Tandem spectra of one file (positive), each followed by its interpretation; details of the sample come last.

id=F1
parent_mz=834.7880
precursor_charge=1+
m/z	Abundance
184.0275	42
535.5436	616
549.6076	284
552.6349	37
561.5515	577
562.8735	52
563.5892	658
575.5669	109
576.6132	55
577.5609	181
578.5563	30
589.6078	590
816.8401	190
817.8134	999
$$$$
Best ion formula, uncertain: C53H104NO5+. A better scan would help confirm this. Eluted at 71.6 min.

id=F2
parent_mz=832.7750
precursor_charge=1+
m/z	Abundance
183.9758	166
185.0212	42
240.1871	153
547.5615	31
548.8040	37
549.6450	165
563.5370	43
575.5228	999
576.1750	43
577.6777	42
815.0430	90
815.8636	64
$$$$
Best ion formula, uncertain: C53H102NO5+. A better scan would help confirm this. Eluted at 71.5 min.

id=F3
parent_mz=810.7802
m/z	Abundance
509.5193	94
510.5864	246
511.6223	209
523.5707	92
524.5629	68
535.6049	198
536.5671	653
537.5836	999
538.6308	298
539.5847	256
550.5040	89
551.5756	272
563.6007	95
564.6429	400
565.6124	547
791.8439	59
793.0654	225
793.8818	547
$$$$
Best ion formula, uncertain: C51H102NO5+. The selected precursor is its M+2 isotope peak. Eluted at 71.7 min.

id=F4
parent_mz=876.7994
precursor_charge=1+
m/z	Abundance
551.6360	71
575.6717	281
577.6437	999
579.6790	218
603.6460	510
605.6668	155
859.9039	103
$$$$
Composition C55H106NO6+; not identified further. A better scan would help confirm this. Eluted at 71.4 min.

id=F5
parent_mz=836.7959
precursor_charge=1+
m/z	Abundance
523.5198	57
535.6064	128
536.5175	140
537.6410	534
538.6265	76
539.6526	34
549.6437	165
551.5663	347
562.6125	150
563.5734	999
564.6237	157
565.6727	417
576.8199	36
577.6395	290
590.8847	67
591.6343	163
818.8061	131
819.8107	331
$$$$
Best ion formula, uncertain: C53H104NO5+. The selected precursor is its M+2 isotope peak. Eluted at 71.8 min.

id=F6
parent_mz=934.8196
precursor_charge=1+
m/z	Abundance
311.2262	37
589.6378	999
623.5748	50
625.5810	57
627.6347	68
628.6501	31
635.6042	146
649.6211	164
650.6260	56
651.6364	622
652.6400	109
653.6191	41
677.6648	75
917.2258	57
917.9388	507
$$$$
Best ion formula, uncertain: C61H108NO5+. A better scan would help confirm this. Eluted at 71.4 min.

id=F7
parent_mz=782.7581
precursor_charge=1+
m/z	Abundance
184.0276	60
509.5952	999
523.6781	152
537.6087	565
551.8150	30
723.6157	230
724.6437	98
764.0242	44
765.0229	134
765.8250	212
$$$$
Best ion formula, uncertain: C49H100NO5+. A better scan would help confirm this. Eluted at 71.7 min.

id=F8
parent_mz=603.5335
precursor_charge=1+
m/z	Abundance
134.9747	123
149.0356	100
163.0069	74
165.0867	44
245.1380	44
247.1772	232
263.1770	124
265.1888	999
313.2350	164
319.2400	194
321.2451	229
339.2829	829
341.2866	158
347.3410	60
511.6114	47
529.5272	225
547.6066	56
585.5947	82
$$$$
Best ion formula, uncertain: C39H71O4+. Some main peaks are unassigned, so the spectrum may be mixed. Eluted at 71.5 min.

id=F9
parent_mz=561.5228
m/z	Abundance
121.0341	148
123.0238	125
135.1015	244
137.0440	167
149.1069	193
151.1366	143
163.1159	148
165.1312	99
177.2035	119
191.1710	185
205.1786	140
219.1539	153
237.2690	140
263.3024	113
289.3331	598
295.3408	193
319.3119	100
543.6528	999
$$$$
Low-mass fragments fit 149.1069 C9H13N2+, 135.1015 C6H15O3+. No formula scored well. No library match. Eluted at 71.7 min.

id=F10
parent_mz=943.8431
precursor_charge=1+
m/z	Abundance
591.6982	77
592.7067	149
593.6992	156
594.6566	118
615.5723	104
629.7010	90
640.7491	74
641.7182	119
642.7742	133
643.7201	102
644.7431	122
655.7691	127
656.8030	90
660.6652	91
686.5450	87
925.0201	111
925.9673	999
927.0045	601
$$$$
Best ion formula, uncertain: C59H111N2O6+. Another ion of the same compound would help confirm this. Eluted at 71.3 min.

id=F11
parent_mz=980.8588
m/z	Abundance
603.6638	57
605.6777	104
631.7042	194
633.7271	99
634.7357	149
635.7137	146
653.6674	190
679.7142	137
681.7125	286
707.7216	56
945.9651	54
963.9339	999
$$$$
Best ion formula, uncertain: C63H114NO6+. A better scan would help confirm this. Eluted at 71.7 min.

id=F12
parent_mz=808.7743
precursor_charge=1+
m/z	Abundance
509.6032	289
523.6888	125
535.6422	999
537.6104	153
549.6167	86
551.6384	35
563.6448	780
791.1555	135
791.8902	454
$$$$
Best ion formula, uncertain: C51H102NO5+. A better scan would help confirm this. Eluted at 71.6 min.

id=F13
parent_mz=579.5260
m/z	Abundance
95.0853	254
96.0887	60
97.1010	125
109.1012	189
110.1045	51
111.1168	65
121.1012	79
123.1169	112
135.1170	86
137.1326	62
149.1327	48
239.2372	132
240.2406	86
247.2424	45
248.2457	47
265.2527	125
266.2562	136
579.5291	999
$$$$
Low-mass fragments fit 149.1327 C11H17+, 137.1326 C10H17+, 135.1170 C10H15+, 123.1169 C9H15+, 121.1012 C9H13+, 111.1168 C8H15+, 109.1012 C8H13+, 97.1010 C7H13+, 95.0853 C7H11+. No formula scored well. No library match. Eluted at 71.2 min.

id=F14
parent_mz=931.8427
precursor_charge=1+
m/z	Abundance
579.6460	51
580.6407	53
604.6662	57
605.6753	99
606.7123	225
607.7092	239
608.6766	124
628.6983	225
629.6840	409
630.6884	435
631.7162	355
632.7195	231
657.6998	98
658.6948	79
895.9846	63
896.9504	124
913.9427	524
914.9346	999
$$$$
Best ion formula, uncertain: C58H111N2O6+. Another ion of the same compound would help confirm this. Eluted at 71.5 min.

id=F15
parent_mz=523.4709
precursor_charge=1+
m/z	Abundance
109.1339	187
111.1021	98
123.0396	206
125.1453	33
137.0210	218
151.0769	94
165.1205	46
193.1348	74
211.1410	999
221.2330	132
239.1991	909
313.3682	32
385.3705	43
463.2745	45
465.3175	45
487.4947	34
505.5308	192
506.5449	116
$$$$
Composition C33H63O4+; not identified further. A better scan would help confirm this. Eluted at 71.7 min.

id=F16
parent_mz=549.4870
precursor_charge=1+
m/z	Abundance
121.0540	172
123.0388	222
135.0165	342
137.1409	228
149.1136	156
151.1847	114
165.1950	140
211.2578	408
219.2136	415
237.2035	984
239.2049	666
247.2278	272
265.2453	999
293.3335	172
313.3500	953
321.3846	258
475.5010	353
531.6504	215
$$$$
Composition C35H65O4+; not identified further. A better scan would help confirm this. Some main peaks are unassigned, so the spectrum may be mixed. Eluted at 71.7 min.

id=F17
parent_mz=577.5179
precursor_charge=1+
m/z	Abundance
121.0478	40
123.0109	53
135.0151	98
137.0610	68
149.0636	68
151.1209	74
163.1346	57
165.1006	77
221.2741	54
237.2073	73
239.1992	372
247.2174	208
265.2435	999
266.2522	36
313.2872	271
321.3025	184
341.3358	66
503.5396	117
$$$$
Best ion formula, uncertain: C37H69O4+. A better scan would help confirm this. Eluted at 71.3 min.

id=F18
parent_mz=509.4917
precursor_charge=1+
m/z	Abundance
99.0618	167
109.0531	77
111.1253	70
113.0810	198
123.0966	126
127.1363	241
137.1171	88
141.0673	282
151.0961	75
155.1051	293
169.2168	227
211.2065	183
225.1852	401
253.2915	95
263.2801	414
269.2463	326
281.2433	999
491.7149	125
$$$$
Best ion formula, uncertain: C33H65O3+. A better scan would help confirm this. Some main peaks are unassigned, so the spectrum may be mixed. Eluted at 71.7 min.

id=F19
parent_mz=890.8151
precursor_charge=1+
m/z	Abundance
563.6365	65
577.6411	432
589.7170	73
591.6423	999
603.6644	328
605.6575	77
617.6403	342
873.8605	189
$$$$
Best ion formula, uncertain: C56H108NO6+. Eluted at 71.5 min.

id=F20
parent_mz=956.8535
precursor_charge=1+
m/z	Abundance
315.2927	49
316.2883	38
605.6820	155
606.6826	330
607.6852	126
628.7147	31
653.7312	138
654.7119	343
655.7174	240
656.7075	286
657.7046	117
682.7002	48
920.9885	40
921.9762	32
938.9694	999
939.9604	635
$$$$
Best ion formula, uncertain: C61H112NO6+. The selected precursor is its M+2 isotope peak. Eluted at 71.7 min.

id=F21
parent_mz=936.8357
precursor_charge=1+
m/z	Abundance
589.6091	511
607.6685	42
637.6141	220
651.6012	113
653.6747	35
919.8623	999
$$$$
Best ion formula, uncertain: C61H110NO5+. A better scan would help confirm this. Eluted at 71.7 min.

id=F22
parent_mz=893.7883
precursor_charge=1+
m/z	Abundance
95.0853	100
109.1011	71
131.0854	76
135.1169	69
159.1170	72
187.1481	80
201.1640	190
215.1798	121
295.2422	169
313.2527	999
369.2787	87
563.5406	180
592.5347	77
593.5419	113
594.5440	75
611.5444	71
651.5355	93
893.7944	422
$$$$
Low-mass fragments fit 159.1170 C12H15+, 135.1169 C10H15+, 131.0854 C10H11+, 109.1011 C8H13+, 95.0853 C7H11+. No formula scored well. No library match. Eluted at 71.7 min.

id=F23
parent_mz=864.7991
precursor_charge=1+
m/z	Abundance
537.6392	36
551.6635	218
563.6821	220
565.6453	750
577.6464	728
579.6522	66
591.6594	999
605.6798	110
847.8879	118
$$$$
Best ion formula, uncertain: C54H106NO6+. A better scan would help confirm this. Eluted at 71.5 min.

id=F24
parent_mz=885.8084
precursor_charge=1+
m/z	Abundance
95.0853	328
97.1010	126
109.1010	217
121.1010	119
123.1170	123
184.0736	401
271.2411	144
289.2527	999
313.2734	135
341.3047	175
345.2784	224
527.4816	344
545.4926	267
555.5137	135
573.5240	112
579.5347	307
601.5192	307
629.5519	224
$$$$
Low-mass fragments fit 123.1170 C9H15+, 121.1010 C9H13+, 109.1010 C8H13+, 97.1010 C7H13+, 95.0853 C7H11+. No formula scored well. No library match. Eluted at 71.5 min.

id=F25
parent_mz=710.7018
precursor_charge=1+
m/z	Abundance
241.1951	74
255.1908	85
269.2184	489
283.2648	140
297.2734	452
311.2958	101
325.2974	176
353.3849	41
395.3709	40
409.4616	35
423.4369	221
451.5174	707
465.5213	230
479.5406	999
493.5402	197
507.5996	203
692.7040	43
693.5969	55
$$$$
Best ion formula, uncertain: C45H92NO4+. A better scan would help confirm this. Eluted at 71.5 min.

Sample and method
Species: Homo sapiens
Instrument: LTQ Orbitrap Velos
Preparation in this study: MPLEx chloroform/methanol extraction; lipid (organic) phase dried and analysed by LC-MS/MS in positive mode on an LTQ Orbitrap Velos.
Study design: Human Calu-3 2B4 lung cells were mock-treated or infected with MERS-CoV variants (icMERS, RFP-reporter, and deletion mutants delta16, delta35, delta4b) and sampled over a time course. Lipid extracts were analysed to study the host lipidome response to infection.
Treatment: MERS-CoV delta35 mutant infection
Method: lipidomics, positive mode
Time: 12 hours
Material: Calu-3 2B4 cells
Study: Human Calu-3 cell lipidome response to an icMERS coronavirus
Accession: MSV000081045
